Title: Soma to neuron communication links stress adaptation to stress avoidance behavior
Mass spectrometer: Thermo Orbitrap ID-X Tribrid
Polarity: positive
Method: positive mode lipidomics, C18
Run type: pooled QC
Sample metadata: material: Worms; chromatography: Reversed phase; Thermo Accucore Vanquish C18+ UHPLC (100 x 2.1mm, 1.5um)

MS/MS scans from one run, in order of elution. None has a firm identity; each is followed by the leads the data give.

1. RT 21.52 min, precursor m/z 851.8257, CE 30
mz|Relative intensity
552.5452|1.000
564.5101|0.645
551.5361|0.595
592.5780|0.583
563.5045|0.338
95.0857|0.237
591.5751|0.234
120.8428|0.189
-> Best ion formula, uncertain: C54H108NO5+.

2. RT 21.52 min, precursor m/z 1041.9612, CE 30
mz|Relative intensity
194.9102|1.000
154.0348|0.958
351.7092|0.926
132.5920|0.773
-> Best ion formula, uncertain: C67H126NO6+. What was isolated is the M+1 isotope of that ion.

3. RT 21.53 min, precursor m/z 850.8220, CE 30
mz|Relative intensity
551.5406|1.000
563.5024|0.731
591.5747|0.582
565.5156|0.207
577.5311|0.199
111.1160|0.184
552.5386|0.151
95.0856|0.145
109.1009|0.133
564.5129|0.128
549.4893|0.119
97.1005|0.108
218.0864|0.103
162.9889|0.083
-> Composition C54H108NO5+; not identified further. A better scan would help confirm this.

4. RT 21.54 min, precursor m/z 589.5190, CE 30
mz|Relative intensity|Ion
589.5188|1.000|C38H69O4+ (precursor)
83.0854|0.411|C6H11+
95.0855|0.406|C7H11+
81.0699|0.355|C6H9+
135.1169|0.327|C10H15+
121.1011|0.277|C9H13+
69.0697|0.272|C5H9+
109.1012|0.268|C8H13+
97.1011|0.179|C7H13+
111.1161|0.179|C8H15+
73.0285|0.141|C3H5O2+
67.0540|0.139|C5H7+
71.0857|0.131|C5H11+
102.1274|0.130|
-> C38H69O4+; most likely C38H70O5 as [M+H-H2O]+. No structure assigned.

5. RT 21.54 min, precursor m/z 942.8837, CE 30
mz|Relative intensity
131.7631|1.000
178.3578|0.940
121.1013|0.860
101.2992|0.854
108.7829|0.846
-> Best ion formula, uncertain: C61H116NO5+. Another ion of the same compound would help confirm this. Much of the strong signal is not assigned to this ion.

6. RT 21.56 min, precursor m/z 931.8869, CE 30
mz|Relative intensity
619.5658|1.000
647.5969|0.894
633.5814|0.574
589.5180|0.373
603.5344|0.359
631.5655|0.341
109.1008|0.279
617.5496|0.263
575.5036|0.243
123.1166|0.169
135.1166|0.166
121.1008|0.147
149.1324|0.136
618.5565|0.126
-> Small ions: 149.1324 C11H17+, 135.1166 C10H15+, 123.1166 C9H15+, 121.1008 C9H13+, 109.1008 C8H13+.

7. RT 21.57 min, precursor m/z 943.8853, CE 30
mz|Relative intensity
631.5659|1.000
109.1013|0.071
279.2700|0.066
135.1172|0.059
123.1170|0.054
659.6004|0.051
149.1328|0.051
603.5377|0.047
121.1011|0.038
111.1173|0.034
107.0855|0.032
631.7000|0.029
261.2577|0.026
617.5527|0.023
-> Small ions: 123.1170 C9H15+, 109.1013 C8H13+.

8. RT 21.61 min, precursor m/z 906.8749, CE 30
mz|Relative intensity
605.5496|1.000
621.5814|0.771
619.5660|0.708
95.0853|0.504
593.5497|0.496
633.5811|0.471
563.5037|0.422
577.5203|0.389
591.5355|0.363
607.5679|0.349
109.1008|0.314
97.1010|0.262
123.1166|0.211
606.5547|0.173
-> Best ion formula, uncertain: C58H114NO5+. The spectrum may be mixed.

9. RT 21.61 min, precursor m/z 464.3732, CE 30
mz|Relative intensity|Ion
74.0963|1.000|C4H12N+
88.1122|0.233|C5H14N+
210.8069|0.091|
59.5274|0.073|
82.1933|0.070|
171.6531|0.069|
-> Composition C28H50NO4+; not identified further.

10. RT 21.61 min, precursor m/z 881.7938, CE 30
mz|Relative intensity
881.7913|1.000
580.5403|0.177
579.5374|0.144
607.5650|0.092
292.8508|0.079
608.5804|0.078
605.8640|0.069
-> Best ion formula, uncertain: C56H106NaO5+. Another ion of the same compound would help confirm this. The spectrum may be mixed.

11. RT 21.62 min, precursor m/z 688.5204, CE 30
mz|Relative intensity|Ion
89.0598|1.000|C4H9O2+
133.0864|0.908|C6H13O3+
177.1122|0.276|C8H17O4+
348.9812|0.186|
557.0772|0.180|
99.9765|0.160|
-> [M+NH4]+ of C34H70O12; a weak lead is CCCCCCCCCCCCOCCOCCOCCOCCOCCOCCOCCOCCOCCOCCOCCO or something close to it.
Ranked candidates for C34H70O12 [M+NH4]+: CCCCCCCCCCCCOCCOCCOCCOCCOCCOCCOCCOCCOCCOCCOCCO: 0.67; something else: 0.33

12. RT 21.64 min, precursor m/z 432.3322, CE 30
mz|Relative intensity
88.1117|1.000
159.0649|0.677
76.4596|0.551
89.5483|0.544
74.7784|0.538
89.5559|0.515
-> Best ion formula, uncertain: C23H46NO6+. A better scan would help confirm this. Much of the strong signal is not assigned to this ion. The spectrum may be mixed.

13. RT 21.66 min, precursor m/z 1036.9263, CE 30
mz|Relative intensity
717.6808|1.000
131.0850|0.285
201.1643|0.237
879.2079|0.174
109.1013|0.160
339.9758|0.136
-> Composition C67H122NO6+; not identified further. A better scan would help confirm this.

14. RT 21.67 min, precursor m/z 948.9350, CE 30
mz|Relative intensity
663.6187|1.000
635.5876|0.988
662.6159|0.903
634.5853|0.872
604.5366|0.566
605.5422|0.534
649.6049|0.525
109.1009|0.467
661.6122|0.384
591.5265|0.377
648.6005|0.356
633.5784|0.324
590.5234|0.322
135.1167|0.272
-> Small ions: 135.1167 C10H15+, 109.1009 C8H13+. The spectrum may be mixed.

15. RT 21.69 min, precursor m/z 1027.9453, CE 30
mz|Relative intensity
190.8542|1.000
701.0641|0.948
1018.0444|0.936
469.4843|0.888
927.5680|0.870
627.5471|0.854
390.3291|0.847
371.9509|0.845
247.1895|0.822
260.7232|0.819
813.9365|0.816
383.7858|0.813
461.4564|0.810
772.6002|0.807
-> Composition C66H124NO6+; not identified further. What was isolated is the M+1 isotope of that ion.
